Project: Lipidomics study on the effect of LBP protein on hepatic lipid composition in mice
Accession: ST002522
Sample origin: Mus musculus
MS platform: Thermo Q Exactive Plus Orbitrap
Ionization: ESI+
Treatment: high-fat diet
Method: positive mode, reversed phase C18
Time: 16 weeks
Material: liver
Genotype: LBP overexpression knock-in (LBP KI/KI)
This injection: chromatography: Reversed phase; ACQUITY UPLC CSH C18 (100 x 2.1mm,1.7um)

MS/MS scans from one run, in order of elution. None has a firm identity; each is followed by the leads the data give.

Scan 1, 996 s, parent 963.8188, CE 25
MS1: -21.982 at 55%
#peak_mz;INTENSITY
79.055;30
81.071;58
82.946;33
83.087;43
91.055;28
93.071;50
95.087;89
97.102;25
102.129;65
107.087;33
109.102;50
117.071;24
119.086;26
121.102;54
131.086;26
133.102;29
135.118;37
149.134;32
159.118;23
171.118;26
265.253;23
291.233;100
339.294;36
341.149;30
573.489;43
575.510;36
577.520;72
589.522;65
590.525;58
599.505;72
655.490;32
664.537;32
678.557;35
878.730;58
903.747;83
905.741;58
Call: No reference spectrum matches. No formula scored well. Small ions: 102.129 C6H16N+, 95.087 C7H11+, 81.071 C6H9+.

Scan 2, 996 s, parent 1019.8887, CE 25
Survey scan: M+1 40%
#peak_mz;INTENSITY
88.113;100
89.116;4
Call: Ion formula probably C66H116NO6+. What was isolated is the M+1 isotope of that ion. Estimated probability 0.82.

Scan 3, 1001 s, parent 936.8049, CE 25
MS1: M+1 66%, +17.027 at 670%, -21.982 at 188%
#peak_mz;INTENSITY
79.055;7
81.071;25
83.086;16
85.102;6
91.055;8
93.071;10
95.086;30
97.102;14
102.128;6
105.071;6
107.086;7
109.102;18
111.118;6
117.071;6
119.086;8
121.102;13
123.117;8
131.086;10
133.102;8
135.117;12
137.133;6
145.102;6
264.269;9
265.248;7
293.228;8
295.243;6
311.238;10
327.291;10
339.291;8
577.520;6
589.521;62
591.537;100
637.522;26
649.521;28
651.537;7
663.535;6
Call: The ion is C60H106NO6+.

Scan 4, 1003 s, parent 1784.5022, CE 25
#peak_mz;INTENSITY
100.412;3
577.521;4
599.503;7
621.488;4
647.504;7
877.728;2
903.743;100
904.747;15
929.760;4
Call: The ion is C114H200NaO12+. Another ion of the same compound would help confirm this. Some main peaks are unassigned, so the spectrum may be mixed.

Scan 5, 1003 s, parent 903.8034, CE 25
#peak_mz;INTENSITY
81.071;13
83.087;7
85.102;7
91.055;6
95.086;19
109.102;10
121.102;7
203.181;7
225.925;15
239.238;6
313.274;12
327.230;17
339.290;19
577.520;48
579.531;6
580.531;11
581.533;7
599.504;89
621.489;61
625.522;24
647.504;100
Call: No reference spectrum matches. No formula scored well. Small ions: 109.102 C8H13+, 95.086 C7H11+, 81.071 C6H9+. The spectrum may be mixed.

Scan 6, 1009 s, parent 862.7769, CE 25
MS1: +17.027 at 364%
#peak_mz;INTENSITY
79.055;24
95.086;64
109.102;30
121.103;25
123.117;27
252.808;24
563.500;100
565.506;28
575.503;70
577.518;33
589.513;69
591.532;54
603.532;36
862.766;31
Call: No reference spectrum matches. No formula scored well. Small ions: 109.102 C8H13+, 95.086 C7H11+, 79.055 C6H7+.

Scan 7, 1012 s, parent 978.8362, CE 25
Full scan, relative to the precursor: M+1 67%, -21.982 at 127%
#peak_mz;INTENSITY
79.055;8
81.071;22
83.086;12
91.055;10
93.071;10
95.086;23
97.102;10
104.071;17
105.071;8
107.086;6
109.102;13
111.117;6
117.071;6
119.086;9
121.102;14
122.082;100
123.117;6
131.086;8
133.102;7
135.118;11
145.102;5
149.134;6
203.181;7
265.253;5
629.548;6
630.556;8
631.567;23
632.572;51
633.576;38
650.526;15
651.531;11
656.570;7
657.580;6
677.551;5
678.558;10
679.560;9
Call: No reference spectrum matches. No formula scored well. Small ions: 122.082 C4H12NO3+, 95.086 C7H11+, 81.071 C6H9+.

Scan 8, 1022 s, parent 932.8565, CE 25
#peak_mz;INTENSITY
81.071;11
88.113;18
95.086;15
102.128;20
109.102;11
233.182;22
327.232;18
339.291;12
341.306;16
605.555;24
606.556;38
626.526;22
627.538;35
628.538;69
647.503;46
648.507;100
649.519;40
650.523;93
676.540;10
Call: Ion formula probably C59H112NO6+. What was isolated is the M+2 isotope of that ion. The spectrum may be mixed.

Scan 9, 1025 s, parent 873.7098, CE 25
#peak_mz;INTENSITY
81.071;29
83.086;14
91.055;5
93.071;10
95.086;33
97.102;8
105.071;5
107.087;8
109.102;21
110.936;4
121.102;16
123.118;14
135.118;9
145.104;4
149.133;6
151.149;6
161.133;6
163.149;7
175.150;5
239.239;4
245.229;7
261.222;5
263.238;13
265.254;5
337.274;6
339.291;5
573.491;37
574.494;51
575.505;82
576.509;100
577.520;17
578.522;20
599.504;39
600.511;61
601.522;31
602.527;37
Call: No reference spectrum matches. No formula scored well. Small ions: 109.102 C8H13+, 95.086 C7H11+, 81.071 C6H9+.

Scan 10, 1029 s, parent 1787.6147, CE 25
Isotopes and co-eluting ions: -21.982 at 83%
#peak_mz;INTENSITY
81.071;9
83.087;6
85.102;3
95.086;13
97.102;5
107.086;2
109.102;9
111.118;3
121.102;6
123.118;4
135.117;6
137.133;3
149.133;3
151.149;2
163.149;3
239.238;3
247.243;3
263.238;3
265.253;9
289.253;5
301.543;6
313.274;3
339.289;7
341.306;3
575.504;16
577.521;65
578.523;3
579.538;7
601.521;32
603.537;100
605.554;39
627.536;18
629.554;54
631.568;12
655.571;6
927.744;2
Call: Ion formula probably C114H212NO12+. Another ion of the same compound would help confirm this. Some main peaks are unassigned, so the spectrum may be mixed.

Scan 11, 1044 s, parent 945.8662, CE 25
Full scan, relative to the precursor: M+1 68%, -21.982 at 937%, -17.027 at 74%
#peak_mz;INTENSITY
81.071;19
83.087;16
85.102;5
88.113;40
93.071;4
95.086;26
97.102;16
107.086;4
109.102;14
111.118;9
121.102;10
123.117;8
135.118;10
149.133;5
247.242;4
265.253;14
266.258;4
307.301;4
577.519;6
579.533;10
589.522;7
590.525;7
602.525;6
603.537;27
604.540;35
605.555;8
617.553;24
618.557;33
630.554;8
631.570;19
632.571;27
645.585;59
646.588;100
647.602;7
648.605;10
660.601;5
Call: Ion formula probably C59H113N2O6+. Another ion of the same compound would help confirm this. Estimated probability 0.51.

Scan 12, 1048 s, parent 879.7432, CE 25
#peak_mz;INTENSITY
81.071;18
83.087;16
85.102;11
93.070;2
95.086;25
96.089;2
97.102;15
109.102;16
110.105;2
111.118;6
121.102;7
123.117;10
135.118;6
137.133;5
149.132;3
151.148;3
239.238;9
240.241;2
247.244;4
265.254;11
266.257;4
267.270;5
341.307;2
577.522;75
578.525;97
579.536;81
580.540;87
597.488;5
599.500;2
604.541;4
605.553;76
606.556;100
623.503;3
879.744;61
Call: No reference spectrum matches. No formula scored well. Small ions: 109.102 C8H13+, 95.086 C7H11+, 81.071 C6H9+. The spectrum may be mixed.

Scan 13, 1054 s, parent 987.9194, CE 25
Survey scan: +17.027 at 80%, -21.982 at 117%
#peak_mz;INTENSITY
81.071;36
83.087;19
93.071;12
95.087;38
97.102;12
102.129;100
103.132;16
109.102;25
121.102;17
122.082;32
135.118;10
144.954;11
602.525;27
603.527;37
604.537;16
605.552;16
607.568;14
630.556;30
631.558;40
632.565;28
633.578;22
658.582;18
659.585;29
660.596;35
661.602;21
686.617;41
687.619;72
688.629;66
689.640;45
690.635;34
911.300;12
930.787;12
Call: The ion is C63H120NO6+. Class: Glycerolipids. What was isolated is the M+1 isotope of that ion. Estimated probability 0.95.

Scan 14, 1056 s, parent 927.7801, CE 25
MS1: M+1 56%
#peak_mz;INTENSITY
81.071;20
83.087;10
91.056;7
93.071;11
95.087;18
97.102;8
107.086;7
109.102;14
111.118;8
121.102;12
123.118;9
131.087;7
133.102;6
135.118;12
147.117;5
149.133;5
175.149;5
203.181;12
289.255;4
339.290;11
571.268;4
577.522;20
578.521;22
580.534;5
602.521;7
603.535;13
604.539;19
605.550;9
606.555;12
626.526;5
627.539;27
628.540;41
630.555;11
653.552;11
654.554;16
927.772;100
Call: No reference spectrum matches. No formula scored well. Small ions: 109.102 C8H13+, 95.087 C7H11+, 81.071 C6H9+.

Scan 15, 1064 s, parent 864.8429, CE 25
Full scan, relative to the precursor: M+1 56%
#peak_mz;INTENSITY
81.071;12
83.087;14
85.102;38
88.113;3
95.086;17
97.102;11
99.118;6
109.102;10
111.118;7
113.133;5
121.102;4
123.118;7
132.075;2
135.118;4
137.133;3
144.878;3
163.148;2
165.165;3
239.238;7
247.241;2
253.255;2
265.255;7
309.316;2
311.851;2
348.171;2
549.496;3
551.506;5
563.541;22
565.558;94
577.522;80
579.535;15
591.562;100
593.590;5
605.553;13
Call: Ion formula probably C55H110NO5+. Estimated probability 0.81.

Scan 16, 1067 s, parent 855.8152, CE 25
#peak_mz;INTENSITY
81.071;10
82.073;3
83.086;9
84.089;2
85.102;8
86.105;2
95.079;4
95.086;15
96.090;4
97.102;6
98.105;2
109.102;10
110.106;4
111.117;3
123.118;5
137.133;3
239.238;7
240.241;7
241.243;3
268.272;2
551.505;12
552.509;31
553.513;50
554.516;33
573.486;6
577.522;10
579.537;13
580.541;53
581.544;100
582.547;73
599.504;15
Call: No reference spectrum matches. No formula scored well. Small ions: 109.102 C8H13+, 95.086 C7H11+, 81.071 C6H9+. The spectrum may be mixed.
